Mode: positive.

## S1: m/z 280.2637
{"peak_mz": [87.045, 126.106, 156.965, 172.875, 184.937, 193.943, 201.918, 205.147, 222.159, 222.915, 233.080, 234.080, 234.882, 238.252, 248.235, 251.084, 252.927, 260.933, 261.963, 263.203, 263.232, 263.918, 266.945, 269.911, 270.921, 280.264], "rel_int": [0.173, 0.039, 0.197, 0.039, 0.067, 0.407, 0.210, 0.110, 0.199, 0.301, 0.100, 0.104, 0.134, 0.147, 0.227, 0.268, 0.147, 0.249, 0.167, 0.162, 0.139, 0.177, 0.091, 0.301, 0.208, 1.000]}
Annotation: Tentative composition C18H34NO+. This scan alone may not settle the call. Much of the strong signal is not assigned to this ion. RT 291 s.

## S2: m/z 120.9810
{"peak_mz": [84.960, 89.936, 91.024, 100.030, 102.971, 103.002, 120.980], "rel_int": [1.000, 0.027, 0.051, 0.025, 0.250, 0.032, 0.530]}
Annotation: Reads as inorganic or metal-containing ion. This scan alone may not settle the call. (p = 0.57). RT 295 s.

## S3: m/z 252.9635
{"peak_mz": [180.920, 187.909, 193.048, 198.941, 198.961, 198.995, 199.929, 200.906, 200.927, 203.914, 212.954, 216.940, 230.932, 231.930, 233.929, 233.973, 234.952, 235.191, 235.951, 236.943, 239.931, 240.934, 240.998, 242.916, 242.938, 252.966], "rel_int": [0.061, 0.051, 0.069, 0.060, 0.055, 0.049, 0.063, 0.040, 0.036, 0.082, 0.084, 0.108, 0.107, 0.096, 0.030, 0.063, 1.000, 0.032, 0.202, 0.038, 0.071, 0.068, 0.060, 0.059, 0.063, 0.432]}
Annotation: Reads as inorganic or metal-containing ion. This scan alone may not settle the call. (p = 0.77). RT 296 s.

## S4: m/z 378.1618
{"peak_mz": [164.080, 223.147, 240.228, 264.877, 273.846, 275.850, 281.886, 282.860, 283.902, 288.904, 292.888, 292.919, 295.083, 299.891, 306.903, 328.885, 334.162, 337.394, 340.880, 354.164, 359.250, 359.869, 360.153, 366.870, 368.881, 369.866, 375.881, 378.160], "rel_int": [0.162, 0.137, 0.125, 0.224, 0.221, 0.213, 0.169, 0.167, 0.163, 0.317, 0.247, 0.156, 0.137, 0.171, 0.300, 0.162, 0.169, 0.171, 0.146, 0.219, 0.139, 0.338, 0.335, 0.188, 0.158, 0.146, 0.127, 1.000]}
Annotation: Tentative composition C21H26ClFNO2+. This scan alone may not settle the call. Much of the strong signal is not assigned to this ion. RT 298 s.

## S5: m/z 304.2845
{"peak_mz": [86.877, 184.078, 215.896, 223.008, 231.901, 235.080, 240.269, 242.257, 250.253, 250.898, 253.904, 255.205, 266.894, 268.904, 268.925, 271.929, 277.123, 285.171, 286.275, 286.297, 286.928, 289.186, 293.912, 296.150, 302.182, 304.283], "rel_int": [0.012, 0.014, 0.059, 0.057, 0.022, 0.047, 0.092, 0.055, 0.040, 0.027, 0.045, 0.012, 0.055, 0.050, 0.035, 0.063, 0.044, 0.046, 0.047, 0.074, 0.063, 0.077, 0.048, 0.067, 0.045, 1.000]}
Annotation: Tentative composition C17H38NO3+. This scan alone may not settle the call. RT 300 s.

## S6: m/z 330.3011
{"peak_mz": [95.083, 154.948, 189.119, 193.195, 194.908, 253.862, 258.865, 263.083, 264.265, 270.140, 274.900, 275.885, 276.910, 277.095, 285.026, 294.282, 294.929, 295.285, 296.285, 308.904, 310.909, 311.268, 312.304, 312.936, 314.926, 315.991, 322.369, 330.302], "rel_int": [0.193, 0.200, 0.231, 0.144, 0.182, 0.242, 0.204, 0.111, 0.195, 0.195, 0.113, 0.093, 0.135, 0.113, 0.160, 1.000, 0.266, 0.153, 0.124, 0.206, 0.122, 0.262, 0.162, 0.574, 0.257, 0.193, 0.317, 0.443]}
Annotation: Tentative composition C19H40NO3+. Much of the strong signal is not assigned to this ion. RT 302 s.

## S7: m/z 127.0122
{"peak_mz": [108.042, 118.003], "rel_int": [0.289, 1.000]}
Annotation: Reads as inorganic or metal-containing ion. This scan alone may not settle the call. (p = 0.70). RT 303 s.

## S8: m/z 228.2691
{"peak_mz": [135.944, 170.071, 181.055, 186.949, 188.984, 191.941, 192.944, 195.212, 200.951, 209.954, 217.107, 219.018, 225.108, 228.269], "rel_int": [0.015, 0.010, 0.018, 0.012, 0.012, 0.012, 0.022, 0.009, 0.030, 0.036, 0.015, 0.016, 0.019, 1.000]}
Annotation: Tentative composition C15H34N+. This scan alone may not settle the call. RT 307 s.

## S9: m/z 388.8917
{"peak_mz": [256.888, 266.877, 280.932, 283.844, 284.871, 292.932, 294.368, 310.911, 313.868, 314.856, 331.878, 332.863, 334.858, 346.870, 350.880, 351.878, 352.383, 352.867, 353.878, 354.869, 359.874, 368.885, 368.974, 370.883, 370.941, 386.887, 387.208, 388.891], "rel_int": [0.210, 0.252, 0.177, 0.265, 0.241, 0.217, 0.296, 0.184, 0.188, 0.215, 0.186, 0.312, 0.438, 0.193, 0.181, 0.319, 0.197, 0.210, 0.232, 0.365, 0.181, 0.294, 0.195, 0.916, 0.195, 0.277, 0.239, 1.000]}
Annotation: Precursor loses H2O to 370.883, HF to 368.885, 3 H2O to 334.858. RT 309 s.

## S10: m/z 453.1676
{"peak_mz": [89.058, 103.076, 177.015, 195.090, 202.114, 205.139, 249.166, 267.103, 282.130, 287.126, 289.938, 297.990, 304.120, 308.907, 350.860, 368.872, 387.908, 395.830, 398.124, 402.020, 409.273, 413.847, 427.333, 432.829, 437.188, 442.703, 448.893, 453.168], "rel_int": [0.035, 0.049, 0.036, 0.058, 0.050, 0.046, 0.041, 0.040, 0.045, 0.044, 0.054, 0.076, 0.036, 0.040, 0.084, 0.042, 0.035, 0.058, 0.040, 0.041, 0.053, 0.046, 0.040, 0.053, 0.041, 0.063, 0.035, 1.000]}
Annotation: Tentative composition C24H30KO6+. This ion alone may not settle the call. RT 313 s.

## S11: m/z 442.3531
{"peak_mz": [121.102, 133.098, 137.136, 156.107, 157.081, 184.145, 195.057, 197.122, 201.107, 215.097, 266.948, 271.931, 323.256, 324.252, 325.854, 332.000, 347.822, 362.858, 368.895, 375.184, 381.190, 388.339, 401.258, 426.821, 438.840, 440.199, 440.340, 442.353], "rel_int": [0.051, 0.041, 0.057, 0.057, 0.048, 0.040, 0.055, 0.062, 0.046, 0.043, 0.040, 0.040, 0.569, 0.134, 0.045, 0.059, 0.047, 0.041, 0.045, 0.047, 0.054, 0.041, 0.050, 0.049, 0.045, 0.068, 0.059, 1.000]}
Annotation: Tentative composition C25H48NO5+. (p = 0.54). RT 314 s.
Peak assignments: 442.353 = precursor; 388.339 = C22H46NO4+; 324.252 = C19H34NO3+; 323.256 = C20H35O3+; 121.102 = C9H13+

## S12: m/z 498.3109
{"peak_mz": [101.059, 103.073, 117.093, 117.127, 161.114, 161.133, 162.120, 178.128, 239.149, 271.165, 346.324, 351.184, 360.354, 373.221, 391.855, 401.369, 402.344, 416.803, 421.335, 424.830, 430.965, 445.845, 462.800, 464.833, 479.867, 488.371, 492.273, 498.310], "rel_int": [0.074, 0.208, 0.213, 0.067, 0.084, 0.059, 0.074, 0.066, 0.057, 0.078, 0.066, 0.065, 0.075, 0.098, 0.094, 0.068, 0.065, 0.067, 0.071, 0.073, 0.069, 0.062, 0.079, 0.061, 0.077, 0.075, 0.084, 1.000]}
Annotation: Not annotated. RT 322 s.

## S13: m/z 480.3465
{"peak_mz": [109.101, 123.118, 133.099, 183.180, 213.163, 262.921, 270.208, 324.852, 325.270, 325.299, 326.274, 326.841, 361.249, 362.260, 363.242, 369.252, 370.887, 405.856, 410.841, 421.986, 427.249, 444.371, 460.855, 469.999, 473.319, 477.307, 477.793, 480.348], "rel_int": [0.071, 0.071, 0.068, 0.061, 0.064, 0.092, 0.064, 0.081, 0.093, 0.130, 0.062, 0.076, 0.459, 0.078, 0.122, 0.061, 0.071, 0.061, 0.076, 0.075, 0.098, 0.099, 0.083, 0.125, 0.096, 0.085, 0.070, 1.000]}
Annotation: Precursor loses HCl to 444.371. RT 323 s.

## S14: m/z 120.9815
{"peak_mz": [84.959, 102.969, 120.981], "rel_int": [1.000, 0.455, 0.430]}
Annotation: Reads as inorganic or metal-containing ion. This scan alone may not settle the call. (p = 0.77). RT 325 s.

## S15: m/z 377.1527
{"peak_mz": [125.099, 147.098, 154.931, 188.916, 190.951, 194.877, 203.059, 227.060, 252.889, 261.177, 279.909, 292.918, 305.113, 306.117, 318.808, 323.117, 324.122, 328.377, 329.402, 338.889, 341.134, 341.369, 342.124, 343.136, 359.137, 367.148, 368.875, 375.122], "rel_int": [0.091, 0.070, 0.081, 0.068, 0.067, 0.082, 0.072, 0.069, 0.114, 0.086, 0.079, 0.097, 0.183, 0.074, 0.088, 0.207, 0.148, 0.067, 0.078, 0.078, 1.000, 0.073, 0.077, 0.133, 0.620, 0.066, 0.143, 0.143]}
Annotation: Tentative composition C22H21N2O4+. This scan alone may not settle the call. RT 327 s.

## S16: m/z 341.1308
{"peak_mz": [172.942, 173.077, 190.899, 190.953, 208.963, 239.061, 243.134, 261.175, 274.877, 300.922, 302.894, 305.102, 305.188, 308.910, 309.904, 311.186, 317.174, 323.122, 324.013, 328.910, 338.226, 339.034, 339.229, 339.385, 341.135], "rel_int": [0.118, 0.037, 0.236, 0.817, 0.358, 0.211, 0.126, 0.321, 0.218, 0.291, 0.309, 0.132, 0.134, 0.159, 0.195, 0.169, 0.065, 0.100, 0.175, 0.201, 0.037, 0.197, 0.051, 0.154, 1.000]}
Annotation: Precursor loses H2O to 323.122, SO3 to 261.175. RT 328 s.

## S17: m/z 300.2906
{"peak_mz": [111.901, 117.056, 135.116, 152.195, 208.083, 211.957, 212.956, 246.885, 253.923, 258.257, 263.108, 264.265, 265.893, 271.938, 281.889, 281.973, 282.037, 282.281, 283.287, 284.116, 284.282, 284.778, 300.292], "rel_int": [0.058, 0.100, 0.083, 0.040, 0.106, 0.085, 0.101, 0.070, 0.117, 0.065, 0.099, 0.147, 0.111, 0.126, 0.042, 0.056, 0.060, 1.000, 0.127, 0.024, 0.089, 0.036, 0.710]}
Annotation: Ion C18H38NO2+, likely [M+H]+ of C18H37NO2; structure open. (p = 0.81). RT 330 s.
Peak assignments: 300.292 = precursor; 282.281 = C18H36NO+; 135.116 = C10H15+

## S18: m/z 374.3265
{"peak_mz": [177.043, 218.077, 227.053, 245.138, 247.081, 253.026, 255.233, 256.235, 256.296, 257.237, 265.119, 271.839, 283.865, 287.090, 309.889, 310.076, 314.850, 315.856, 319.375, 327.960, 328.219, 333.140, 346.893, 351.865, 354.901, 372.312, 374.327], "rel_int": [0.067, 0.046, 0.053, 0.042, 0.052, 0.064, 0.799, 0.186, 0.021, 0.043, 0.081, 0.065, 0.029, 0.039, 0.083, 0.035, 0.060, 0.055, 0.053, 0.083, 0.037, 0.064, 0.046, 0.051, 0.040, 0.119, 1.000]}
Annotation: Tentative composition C21H44NO4+. This scan alone may not settle the call. (p = 0.88). RT 332 s.
Peak assignments: 374.327 = precursor; 255.233 = C16H31O2+

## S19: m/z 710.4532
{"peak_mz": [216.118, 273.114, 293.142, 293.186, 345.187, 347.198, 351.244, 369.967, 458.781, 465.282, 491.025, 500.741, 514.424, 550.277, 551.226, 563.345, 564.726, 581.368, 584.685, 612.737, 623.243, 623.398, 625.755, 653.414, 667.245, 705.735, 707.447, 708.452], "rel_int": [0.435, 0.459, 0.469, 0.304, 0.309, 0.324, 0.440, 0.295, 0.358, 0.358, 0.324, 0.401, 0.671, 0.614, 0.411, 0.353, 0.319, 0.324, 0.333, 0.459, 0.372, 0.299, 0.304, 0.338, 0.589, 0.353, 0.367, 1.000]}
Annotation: Tentative composition C31H68NO16+. This scan alone may not settle the call. RT 337 s.

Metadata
Organism or sample type: Homo sapiens
Instrument: maXis
Preparation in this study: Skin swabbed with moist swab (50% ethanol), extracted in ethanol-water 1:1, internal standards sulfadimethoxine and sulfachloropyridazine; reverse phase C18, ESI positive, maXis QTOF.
Run details: clinical group: healthy; material: facial skin swab; method: C18 reverse phase, ESI positive, maXis; extract: ethanol-water 1:1
Project: Shiseido skin samples
Repository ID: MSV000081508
